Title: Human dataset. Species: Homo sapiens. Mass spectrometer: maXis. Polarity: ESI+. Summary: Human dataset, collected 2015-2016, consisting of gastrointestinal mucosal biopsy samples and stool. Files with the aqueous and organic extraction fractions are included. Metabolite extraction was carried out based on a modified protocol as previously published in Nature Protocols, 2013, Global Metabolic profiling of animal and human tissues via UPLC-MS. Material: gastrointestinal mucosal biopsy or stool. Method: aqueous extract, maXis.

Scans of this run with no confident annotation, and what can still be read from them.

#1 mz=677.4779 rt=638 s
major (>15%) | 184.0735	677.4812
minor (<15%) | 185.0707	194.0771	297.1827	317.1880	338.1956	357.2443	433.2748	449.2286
No formula scored well. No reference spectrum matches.

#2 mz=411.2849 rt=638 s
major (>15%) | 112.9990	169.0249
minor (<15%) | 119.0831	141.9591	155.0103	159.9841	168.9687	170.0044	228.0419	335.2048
Ion formula probably C20H44O6P+. Estimated probability 0.76.
Assigned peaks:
  169.0249 C4H10O5P+
  155.0103 C3H8O5P+
  112.9990 CH6O4P+
Ranked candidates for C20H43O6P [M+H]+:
  mlpa(O-16:0), CCCCCCCCCCCCCCCCOCC(O)COP(=O)(O)OC, p=0.40
  2,3-dioctoxypropyl methyl hydrogen phosphate, CCCCCCCCOCC(COP(=O)(O)OC)OCCCCCCCC, p=0.09
  something else, p=0.51

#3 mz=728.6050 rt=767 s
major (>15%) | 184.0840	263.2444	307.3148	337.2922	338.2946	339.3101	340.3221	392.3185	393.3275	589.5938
No formula scored well. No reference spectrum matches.

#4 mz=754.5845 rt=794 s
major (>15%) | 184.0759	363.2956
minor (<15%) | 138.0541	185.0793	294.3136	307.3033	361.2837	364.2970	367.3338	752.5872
No formula scored well. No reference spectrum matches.

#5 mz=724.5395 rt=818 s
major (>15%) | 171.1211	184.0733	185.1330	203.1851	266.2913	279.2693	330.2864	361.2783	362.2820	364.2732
No formula scored well. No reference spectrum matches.

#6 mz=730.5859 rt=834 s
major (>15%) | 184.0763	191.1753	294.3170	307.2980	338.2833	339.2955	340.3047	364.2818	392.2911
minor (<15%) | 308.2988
No formula scored well. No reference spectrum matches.

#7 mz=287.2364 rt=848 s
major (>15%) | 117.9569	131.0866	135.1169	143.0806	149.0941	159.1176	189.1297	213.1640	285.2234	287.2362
The ion is C20H31O+. Much of the strong signal is not assigned to this ion.

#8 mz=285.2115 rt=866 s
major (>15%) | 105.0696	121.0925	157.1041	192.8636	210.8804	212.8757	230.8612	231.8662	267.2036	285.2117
No formula scored well. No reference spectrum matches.

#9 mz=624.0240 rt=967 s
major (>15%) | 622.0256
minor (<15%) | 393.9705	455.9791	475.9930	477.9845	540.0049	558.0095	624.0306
Reads as inorganic or metal-containing ion. This scan alone may not settle the call. Estimated probability 0.78.
